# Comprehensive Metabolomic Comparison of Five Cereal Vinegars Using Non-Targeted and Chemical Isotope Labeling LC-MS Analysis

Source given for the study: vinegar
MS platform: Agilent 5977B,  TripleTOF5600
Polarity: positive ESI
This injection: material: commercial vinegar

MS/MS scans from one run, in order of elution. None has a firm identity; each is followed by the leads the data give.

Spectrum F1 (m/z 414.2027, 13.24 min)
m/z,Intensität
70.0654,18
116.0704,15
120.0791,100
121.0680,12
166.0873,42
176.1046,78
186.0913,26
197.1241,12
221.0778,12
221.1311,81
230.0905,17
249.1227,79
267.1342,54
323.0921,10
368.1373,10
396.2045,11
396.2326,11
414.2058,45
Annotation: Likely Phe-Thr-Phe, CC(O)C(NC(=O)C(N)Cc1ccccc1)C(=O)NC(Cc1ccccc1)C(=O)O or a close isomer (C22H27N3O5, [M+H]+).
Structure candidates for C22H27N3O5 [M+H]+, most likely first: Phe-Thr-Phe, CC(O)C(NC(=O)C(N)Cc1ccccc1)C(=O)NC(Cc1ccccc1)C(=O)O, p=0.71; not listed, p=0.29
Peak assignments: 70.0654 C4H8N+; 116.0704 C5H10NO2+; 166.0873 C9H12NO2+; 186.0913 C12H12NO+; 230.0905 C9H14N2O5+•; 249.1227 C13H17N2O3+ loss of C9H11NO2; 267.1342 C13H19N2O4+ loss of C9H9NO; 368.1373 C20H20N2O5+•; 414.2058 precursor

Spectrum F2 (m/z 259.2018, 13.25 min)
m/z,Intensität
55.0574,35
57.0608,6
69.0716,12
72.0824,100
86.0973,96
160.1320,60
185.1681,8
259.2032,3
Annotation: Composition C13H27N2O3+; not identified further. Possibly formed in the source.

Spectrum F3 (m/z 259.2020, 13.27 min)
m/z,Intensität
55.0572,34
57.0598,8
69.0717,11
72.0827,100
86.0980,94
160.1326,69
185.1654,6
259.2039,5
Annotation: Composition C13H27N2O3+; not identified further. Possibly formed in the source. Some main peaks are unassigned, so the spectrum may be mixed.

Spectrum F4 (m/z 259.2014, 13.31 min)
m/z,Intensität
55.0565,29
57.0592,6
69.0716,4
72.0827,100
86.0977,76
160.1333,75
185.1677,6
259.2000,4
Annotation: Composition C13H27N2O3+; not identified further. Possibly formed in the source.
Peak assignments: 86.0977 C5H12N+ loss of C8H15NO3; 160.1333 C8H18NO2+ loss of C5H9NO; 259.2000 precursor

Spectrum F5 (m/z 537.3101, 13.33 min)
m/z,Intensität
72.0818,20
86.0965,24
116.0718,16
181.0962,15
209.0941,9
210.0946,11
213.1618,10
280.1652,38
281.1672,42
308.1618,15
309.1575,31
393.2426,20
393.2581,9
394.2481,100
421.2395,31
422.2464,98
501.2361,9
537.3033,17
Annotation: Ion C26H42N5O7+, likely [M+H]+ of C26H41N5O7; structure open. The selected precursor is its M+1 isotope peak.

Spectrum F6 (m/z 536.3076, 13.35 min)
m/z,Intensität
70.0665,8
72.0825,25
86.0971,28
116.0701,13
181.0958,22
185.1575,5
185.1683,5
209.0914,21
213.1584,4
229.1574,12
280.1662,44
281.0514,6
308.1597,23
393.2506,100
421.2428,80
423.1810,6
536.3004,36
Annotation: Ion C26H42N5O7+, likely [M+H]+ of C26H41N5O7; structure open. Class: Polypeptides.
Structure candidates for C26H41N5O7 [M+H]+, most likely first: CCC(C)C(NC(=O)C(NC(=O)C1CCCN1C(=O)C1CCC(=O)N1)C(C)C)C(=O)N1CCCC1C(=O)O (in silico), p=0.11; not listed, p=0.89
Peak assignments: 86.0971 C5H12N+; 116.0701 C5H10NO2+; 209.0914 C10H13N2O3+; 229.1574 C14H19N3+•; 280.1662 C14H22N3O3+; 281.0514 C10H9N4O6+; 308.1597 C15H22N3O4+; 393.2506 C20H33N4O4+ loss of C6H9NO3; 421.2428 C21H33N4O5+ loss of C5H9NO2

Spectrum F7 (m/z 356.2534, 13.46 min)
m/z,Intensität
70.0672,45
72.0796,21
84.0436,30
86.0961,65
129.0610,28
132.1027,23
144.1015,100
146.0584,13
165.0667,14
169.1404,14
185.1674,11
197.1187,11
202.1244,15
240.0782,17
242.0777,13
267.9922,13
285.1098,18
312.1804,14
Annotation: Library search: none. No confident formula. Low-mass fragments fit 132.1027 C6H14NO2+, 86.0961 C5H12N+. Possible markers: 86.0961 (leucine or isoleucine immonium).

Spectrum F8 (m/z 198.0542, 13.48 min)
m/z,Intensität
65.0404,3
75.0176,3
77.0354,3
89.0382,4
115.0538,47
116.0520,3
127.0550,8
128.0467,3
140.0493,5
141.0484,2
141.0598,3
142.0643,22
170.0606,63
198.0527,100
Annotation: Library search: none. Candidate ion formulas, none certain: C12H8NO2+ (score 0.85, explains 59%). Top candidate: [M+H]+ of C12H7NO2. Under C12H8NO2+: peaks explained: 170.0606 C11H8NO+, 142.0643 C10H8N+, 140.0493 C10H6N+, 127.0550 C10H7+, 115.0538 C9H7+, 89.0382 C7H5+. Losses from the precursor: CO to 170.0606.

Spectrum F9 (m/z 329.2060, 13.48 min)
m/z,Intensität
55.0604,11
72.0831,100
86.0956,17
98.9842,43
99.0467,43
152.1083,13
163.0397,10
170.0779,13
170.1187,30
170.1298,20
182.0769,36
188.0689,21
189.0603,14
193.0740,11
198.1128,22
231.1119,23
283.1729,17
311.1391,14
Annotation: Composition C16H29N2O5+; not identified further. A better scan would help confirm this.

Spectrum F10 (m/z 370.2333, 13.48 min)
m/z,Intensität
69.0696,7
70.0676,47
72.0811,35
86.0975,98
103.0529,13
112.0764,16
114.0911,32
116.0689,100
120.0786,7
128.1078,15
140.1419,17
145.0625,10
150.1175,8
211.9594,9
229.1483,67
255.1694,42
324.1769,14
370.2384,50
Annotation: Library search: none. No confident formula. Low-mass fragments fit 128.1078 C7H14NO+, 112.0764 C6H10NO+, 86.0975 C5H12N+, 72.0811 C4H10N+, 69.0696 C5H9+. Possible markers: 86.0975 (leucine or isoleucine immonium).

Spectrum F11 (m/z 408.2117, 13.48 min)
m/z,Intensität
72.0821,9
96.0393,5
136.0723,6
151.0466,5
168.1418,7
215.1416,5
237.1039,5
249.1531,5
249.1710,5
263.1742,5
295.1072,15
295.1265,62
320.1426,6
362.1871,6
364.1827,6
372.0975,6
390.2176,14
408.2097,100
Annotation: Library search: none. No confident formula.

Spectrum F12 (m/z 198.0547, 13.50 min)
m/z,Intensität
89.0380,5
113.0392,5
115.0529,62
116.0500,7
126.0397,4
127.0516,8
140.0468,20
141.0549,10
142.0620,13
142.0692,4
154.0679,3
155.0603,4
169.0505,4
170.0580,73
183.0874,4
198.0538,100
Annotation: Tentative composition C12H8NO2+. This spectrum alone may not be enough to confirm it.

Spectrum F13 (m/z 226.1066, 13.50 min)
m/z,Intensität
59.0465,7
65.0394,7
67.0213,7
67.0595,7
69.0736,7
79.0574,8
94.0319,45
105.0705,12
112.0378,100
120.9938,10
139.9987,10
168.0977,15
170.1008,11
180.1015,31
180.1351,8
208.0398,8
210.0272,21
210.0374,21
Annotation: Ion C11H16NO4+, likely [M+H]+ of C11H15NO4; structure open. Some main peaks are unassigned, so the spectrum may be mixed.

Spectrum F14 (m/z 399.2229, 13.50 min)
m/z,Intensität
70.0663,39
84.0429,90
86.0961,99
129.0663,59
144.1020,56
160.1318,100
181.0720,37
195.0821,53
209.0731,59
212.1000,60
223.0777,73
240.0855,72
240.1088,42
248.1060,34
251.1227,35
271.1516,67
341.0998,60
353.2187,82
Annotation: Ion C18H31N4O6+, likely [M+H]+ of C18H30N4O6; structure open. A better scan would help confirm this.
Peak assignments: 70.0663 C4H8N+; 86.0961 C5H12N+; 129.0663 C5H9N2O2+; 144.1020 C7H14NO2+; 195.0821 C14H11O+; 248.1060 C14H16O4+•; 251.1227 C9H19N2O6+ loss of C9H12N2; 271.1516 C12H21N3O4+•; 353.2187 C17H29N4O4+ loss of CH2O2

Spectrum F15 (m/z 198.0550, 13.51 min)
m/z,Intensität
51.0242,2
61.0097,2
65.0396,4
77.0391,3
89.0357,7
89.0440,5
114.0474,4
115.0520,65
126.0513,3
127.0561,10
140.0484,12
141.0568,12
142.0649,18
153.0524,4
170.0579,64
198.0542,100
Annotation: Tentative composition C12H8NO2+. This spectrum alone may not be enough to confirm it.
